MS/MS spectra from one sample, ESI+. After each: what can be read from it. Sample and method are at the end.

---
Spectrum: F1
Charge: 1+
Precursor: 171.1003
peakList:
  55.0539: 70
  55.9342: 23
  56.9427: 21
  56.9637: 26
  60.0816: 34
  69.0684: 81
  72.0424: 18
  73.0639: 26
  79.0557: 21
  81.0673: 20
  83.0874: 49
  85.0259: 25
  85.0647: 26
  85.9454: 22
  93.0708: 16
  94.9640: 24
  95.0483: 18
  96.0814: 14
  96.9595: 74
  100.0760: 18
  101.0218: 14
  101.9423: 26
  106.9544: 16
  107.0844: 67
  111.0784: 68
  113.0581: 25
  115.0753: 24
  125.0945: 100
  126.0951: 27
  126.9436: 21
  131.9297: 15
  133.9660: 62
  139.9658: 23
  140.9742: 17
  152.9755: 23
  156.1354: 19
Losses from the precursor: CH2O2 to 125.0945, C2H4O2 to 111.0784, CH2O2 + H2O to 107.0844. Fragments with one fitting formula: 100.0760 C5H10NO+, 96.0814 C6H10N+, 60.0816 C3H10N+, 55.0539 C4H7+. Formula: undetermined. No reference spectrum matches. Eluted at 6.8 min.

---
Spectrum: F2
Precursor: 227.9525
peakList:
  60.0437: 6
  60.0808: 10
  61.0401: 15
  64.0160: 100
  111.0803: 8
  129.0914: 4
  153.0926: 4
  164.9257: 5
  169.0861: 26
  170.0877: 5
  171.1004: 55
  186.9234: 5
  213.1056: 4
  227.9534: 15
Formula: undetermined. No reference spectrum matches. Eluted at 6.9 min.

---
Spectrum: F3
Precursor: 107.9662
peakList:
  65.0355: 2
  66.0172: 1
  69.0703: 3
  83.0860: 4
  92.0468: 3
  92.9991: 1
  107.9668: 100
Formula: undetermined. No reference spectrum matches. Eluted at 7.0 min.

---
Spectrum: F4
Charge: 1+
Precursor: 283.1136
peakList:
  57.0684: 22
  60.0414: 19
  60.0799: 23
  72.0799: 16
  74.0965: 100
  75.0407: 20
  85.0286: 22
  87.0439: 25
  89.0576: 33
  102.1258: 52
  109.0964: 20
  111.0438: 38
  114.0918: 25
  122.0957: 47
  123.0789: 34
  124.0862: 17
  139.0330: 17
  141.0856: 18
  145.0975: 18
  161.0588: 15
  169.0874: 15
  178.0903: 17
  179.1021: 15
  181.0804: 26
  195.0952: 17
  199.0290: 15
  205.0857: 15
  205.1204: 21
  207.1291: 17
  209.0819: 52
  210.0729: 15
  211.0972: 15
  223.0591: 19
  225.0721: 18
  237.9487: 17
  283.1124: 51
Fragments with one fitting formula: 124.0862 C6H10N3+, 87.0439 C4H7O2+, 85.0286 C4H5O2+, 74.0965 C4H12N+, 72.0799 C4H10N+, 60.0799 C3H10N+. Possible markers: 85.0286 (the acylcarnitine marker). Formula: undetermined. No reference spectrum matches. Eluted at 7.2 min.

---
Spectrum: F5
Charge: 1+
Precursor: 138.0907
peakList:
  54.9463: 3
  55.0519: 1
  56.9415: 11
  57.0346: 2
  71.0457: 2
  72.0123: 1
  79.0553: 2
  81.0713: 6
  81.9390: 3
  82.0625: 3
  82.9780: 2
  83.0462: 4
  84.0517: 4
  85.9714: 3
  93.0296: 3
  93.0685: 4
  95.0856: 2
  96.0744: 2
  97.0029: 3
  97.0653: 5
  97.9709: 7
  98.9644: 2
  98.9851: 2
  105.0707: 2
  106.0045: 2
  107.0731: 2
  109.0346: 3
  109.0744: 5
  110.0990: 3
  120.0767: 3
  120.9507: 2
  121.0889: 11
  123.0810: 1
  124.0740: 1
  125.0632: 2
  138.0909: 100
Losses from the precursor: CH3NO to 93.0685. Fragments with one fitting formula: 123.0810 C8H11O+, 105.0707 C8H9+, 97.0653 C6H9O+, 95.0856 C7H11+. Formula: undetermined. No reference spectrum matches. Eluted at 7.3 min.

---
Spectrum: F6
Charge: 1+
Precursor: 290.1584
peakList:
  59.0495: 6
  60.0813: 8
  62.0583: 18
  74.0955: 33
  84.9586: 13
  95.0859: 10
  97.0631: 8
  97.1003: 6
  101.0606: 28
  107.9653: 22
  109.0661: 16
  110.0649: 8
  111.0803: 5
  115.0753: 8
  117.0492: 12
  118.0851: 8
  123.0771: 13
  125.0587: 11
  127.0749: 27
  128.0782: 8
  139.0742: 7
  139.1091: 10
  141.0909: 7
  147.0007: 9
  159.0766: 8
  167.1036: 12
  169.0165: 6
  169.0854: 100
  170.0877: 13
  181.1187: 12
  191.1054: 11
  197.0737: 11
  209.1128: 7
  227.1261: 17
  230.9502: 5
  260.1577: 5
Fragments with one fitting formula: 118.0851 C5H12NO2+, 97.1003 C7H13+, 95.0859 C7H11+, 74.0955 C4H12N+, 60.0813 C3H10N+, 59.0495 C3H7O+. Formula: undetermined. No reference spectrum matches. Eluted at 7.4 min.

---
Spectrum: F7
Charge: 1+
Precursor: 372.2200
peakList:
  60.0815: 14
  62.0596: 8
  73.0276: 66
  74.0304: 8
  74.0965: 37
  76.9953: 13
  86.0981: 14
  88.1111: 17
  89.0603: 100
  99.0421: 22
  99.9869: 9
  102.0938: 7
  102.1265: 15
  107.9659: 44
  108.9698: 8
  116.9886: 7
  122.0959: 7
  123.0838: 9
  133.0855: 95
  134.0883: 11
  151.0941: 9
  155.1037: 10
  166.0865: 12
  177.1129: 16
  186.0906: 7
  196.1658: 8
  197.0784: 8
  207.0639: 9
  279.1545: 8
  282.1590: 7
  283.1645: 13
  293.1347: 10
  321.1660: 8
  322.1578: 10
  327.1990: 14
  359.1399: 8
Fragments with one fitting formula: 122.0959 C8H12N+, 89.0603 C4H9O2+, 88.1111 C5H14N+, 74.0965 C4H12N+, 73.0276 C3H5O2+, 62.0596 C2H8NO+, 60.0815 C3H10N+. Possible markers: 89.0603 (polyethylene glycol unit). Formula candidates: C19H34NO4S+, score 0.12. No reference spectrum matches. Eluted at 7.8 min.

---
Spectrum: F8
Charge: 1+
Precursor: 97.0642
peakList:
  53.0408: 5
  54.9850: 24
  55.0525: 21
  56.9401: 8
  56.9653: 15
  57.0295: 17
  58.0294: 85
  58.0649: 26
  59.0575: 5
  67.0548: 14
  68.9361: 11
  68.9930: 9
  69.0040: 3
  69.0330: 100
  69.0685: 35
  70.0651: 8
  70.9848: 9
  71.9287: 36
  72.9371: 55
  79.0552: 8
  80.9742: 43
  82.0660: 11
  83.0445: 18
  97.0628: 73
Losses from the precursor: CO to 69.0685, C2H4 to 69.0330, C2H2O to 55.0525. Fragments with one fitting formula: 67.0548 C5H7+. Formula: undetermined. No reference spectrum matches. Eluted at 7.8 min.

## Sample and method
Organism listed for the study: Homo sapiens
MS platform: 6545 Q-TOF LC/MS
Preparation in this study: 5 million A549 cells extracted with cold methanol/water, lyophilized, redissolved in acetonitrile/water; Agilent 1290 UHPLC with Poroshell 120 SB-C18 column, Agilent 6545 Q-TOF.
Dataset: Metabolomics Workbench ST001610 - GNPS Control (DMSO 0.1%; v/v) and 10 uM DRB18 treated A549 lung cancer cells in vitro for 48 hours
